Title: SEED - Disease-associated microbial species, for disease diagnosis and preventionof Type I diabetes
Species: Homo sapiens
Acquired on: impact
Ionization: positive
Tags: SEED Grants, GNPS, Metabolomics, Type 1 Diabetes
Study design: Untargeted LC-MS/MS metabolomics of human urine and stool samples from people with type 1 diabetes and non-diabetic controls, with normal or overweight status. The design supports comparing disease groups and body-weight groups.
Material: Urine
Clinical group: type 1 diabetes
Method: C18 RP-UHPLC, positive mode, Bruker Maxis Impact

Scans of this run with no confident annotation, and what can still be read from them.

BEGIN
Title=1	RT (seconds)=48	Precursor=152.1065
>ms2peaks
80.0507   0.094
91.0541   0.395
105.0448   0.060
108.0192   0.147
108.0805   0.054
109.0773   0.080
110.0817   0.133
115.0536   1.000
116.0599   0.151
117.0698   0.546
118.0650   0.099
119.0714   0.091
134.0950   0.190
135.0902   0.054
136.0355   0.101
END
C9H14NO+; most likely C9H13NO as [M+H]+. No structure assigned.

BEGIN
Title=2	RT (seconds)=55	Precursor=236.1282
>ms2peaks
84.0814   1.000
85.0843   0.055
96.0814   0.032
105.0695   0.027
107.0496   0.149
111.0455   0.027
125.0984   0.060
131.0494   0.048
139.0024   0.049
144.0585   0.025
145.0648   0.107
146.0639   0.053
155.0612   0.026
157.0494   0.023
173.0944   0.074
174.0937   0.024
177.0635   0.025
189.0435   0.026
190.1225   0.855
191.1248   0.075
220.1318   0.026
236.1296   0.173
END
C13H18NO3+; most likely C13H17NO3 as [M+H]+. No structure assigned. Confidence 0.77.
Possible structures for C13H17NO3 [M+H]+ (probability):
- 2-(4-hydroxyphenyl)-2-[(2R)-piperidin-2-yl]acetic acid, O=C(O)C(c1ccc(O)cc1)C1CCCCN1: 13%
- O=C(O)C(c1ccccc1O)C1CCCCN1 (in silico): 5%
- other: 82%

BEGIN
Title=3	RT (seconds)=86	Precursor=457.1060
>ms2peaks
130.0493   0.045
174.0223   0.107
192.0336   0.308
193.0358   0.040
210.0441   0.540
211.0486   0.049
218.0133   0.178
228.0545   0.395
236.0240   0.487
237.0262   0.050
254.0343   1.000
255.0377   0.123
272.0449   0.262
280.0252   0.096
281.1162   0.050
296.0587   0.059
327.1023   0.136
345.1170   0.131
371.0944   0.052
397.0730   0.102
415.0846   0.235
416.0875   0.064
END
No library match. Formula candidates: C16H22N2NaO12+, score 0.10.
